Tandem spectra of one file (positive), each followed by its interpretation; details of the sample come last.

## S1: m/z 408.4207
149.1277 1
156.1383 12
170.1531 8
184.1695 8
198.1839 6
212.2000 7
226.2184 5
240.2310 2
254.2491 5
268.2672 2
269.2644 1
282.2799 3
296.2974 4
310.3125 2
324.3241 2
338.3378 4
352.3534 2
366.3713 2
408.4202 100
[M+H]+ of C27H53NO; a weak lead is N-pentyldocos-11-enamide, CCCCCCCCCCC=CCCCCCCCCCC(=O)NCCCCC or something close to it. A better scan would help confirm this. Eluted at 6.7 min.
Possible structures for C27H53NO [M+H]+ (probability): N-pentyldocos-11-enamide, CCCCCCCCCCC=CCCCCCCCCCC(=O)NCCCCC, p=64% | not listed, p=36%
Fragment ions: 156.1383 C9H18NO+ | 170.1531 C10H20NO+ | 184.1695 C11H22NO+ | 212.2000 C13H26NO+ | 282.2799 C18H36NO+ | 408.4202 C27H54NO+ (precursor)

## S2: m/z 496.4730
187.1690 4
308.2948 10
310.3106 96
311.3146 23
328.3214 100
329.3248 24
C31H62NO3+; most likely C31H61NO3 as [M+H]+. No structure assigned. Class: Fatty Acyls. Eluted at 6.8 min.
Fragment ions: 187.1690 C11H23O2+ | 308.2948 C20H38NO+ | 310.3106 C20H40NO+ | 328.3214 C20H42NO2+

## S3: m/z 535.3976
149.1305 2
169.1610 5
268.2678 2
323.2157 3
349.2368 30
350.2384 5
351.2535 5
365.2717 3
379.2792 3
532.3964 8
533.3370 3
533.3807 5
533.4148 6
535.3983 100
Ion formula probably C30H56NaO6+. Eluted at 6.8 min.

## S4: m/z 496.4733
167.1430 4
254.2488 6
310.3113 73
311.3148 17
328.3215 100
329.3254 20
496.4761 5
C31H62NO3+; most likely C31H61NO3 as [M+H]+. No structure assigned. Class: Fatty Acyls. Eluted at 6.7 min.
Fragment ions: 167.1430 C11H19O+ | 254.2488 C16H32NO+ | 310.3113 C20H40NO+ | 328.3215 C20H42NO2+ | 496.4761 C31H62NO3+ (precursor)

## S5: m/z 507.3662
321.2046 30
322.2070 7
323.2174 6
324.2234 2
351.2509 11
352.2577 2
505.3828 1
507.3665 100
C28H52NaO6+; most likely C28H52O6 as [M+Na]+. No structure assigned. Class: Fatty Acyls. A better scan would help confirm this. Eluted at 6.4 min.
Fragment ions: 321.2046 C17H30NaO4+ | 351.2509 C19H36NaO4+ | 507.3665 C28H52NaO6+ (precursor)

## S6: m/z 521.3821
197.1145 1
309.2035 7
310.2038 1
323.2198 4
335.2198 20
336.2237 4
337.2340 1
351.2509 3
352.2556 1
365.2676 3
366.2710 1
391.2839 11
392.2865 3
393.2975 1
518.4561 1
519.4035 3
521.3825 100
C29H54NaO6+; most likely C29H54O6 as [M+Na]+. No structure assigned. A better scan would help confirm this. Eluted at 6.5 min.
Fragment ions: 197.1145 C9H18NaO3+ | 309.2035 C16H30NaO4+ | 323.2198 C17H32NaO4+ | 335.2198 C18H32NaO4+ | 337.2340 C18H34NaO4+ | 351.2509 C19H36NaO4+ | 393.2975 C22H42NaO4+ | 521.3825 C29H54NaO6+ (precursor)

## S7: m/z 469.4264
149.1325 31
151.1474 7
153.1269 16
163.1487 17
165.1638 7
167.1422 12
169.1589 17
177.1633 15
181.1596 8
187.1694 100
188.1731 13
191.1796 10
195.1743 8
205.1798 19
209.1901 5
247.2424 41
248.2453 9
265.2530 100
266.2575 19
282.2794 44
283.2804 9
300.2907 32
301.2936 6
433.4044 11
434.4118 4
C29H57O4+; most likely C29H56O4 as [M+H]+. No structure assigned. Class: Fatty Acyls. Eluted at 6.7 min.
Possible structures for C29H56O4 [M+H]+ (probability): 12-undecanoyloxyoctadecanoic acid, CCCCCCCCCCC(=O)OC(CCCCCC)CCCCCCCCCCC(=O)O, p=21% | 9-undecanoyloxyoctadecanoic acid, CCCCCCCCCCC(=O)OC(CCCCCCCCC)CCCCCCCC(=O)O, p=6% | 3-heptadecanoyloxydodecanoic acid, CCCCCCCCCCCCCCCCC(=O)OC(CCCCCCCCC)CC(=O)O, p=3% | not listed, p=70%
Fragment ions: 149.1325 C11H17+ | 151.1474 C11H19+ | 153.1269 C10H17O+ | 163.1487 C12H19+ | 165.1638 C12H21+ | 167.1422 C11H19O+ | 169.1589 C11H21O+ | 177.1633 C13H21+ | 181.1596 C12H21O+ | 187.1694 C11H23O2+ | 191.1796 C14H23+ | 195.1743 C13H23O+ | 205.1798 C11H25O3+ | 209.1901 C14H25O+ | 247.2424 C18H31+ | 265.2530 C18H33O+ | 433.4044 C29H53O2+

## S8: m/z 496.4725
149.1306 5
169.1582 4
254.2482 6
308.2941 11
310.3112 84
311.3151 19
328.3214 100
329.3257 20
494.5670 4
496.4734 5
C31H62NO3+; most likely C31H61NO3 as [M+H]+. No structure assigned. Class: Fatty Acyls. Eluted at 6.6 min.
Fragment ions: 169.1582 C11H21O+ | 254.2482 C16H32NO+ | 308.2941 C20H38NO+ | 310.3112 C20H40NO+ | 328.3214 C20H42NO2+ | 496.4734 C31H62NO3+ (precursor)

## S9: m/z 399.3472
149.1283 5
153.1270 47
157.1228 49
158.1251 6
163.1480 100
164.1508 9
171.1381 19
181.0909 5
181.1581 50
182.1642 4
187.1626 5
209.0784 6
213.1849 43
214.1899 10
C24H47O4+; most likely C24H46O4 as [M+H]+. No structure assigned. Class: Fatty Acyls. Eluted at 6.5 min.
Possible structures for C24H46O4 [M+H]+ (probability): 3-undecanoyloxytridecanoic acid, CCCCCCCCCCC(=O)OC(CCCCCCCCCC)CC(=O)O, p=30% | not listed, p=70%
Fragment ions: 153.1270 C10H17O+ | 157.1228 C9H17O2+ | 163.1480 C12H19+ | 171.1381 C10H19O2+ | 181.1581 C12H21O+ | 213.1849 C13H25O2+

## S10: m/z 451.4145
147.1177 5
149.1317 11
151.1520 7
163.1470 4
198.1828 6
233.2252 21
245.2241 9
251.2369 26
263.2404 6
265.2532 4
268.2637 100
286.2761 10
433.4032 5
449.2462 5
Ion formula probably C29H55O3+. Another ion of the same compound would help confirm this. Some main peaks are unassigned, so the spectrum may be mixed. Eluted at 6.8 min.

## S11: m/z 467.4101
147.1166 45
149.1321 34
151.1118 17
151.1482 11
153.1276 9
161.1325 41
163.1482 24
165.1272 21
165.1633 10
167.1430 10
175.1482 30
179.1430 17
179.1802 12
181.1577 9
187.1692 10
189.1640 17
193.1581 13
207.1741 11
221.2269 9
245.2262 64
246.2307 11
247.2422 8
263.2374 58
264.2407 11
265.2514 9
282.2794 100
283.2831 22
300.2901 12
C29H55O4+; most likely C29H54O4 as [M+H]+. No structure assigned. Class: Fatty Acyls. Eluted at 6.5 min.
Possible structures for C29H54O4 [M+H]+ (probability): CCCCCCCCCCC(=O)OC(CC=CCCCCCCCC(=O)O)CCCCCC, p=17% | CCCCCCCCC=CCCCCCC(CC(=O)O)OC(=O)CCCCCCCCCC (in silico), p=3% | not listed, p=80%
Fragment ions: 147.1166 C11H15+ | 149.1321 C11H17+ | 151.1118 C10H15O+ | 151.1482 C11H19+ | 153.1276 C10H17O+ | 161.1325 C12H17+ | 163.1482 C12H19+ | 165.1272 C11H17O+ | 165.1633 C12H21+ | 167.1430 C11H19O+ | 175.1482 C13H19+ | 179.1430 C12H19O+ | 179.1802 C13H23+ | 187.1692 C11H23O2+ | 189.1640 C14H21+ | 193.1581 C13H21O+ | 207.1741 C14H23O+ | 221.2269 C16H29+ | 245.2262 C18H29+ | 247.2422 C18H31+ | 263.2374 C18H31O+

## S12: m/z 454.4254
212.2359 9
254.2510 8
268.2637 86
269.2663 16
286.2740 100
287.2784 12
C28H56NO3+; most likely C28H55NO3 as [M+H]+. No structure assigned. A better scan would help confirm this. Eluted at 6.4 min.
Fragment ions: 268.2637 C17H34NO+ | 286.2740 C17H36NO2+

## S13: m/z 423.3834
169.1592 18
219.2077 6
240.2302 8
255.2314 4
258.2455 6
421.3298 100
Ion formula probably C27H51O3+. Another ion of the same compound would help confirm this. Some main peaks are unassigned, so the spectrum may be mixed. Eluted at 6.4 min.

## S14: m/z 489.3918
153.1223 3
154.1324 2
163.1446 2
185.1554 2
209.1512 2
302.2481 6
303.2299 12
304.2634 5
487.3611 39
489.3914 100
The ion is C29H54NaO4+. Another ion of the same compound would help confirm this. Eluted at 6.4 min.

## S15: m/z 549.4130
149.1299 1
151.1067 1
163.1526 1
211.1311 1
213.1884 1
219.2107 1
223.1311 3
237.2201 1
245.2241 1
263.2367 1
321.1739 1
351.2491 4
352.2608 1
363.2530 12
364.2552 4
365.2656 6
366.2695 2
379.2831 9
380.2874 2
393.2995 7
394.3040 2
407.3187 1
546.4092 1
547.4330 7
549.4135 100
Ion formula probably C31H58NaO6+. A better scan would help confirm this. Eluted at 6.7 min.

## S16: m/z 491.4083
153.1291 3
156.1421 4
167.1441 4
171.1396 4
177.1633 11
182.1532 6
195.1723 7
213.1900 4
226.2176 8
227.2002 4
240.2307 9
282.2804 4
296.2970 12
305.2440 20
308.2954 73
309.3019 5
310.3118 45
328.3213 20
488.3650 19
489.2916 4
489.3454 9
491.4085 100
The ion is C29H56NaO4+. Another ion of the same compound would help confirm this. Eluted at 6.7 min.

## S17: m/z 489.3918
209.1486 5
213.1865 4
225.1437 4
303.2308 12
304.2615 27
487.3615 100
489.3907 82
The ion is C29H54NaO4+. Another ion of the same compound would help confirm this. Eluted at 6.5 min.

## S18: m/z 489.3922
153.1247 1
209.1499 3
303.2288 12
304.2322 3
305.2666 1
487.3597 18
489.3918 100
The ion is C29H54NaO4+. Another ion of the same compound would help confirm this. Eluted at 6.5 min.

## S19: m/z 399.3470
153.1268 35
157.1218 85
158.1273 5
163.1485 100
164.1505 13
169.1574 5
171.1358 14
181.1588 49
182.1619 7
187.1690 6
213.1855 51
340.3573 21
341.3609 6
C24H47O4+; most likely C24H46O4 as [M+H]+. No structure assigned. Class: Fatty Acyls. Eluted at 6.4 min.
Possible structures for C24H46O4 [M+H]+ (probability): 3-undecanoyloxytridecanoic acid, CCCCCCCCCCC(=O)OC(CCCCCCCCCC)CC(=O)O, p=30% | not listed, p=70%
Fragment ions: 153.1268 C10H17O+ | 157.1218 C9H17O2+ | 163.1485 C12H19+ | 181.1588 C12H21O+ | 187.1690 C11H23O2+ | 213.1855 C13H25O2+

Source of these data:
Mass spectrometer: maXis
This injection: method: LC-MS/MS, maXis Q-ToF, positive mode; run type: standard; material: synthetic acyl ester mixture with fatty acid C11:0
Title: Synthetic mixtures of acyl esters
Accession: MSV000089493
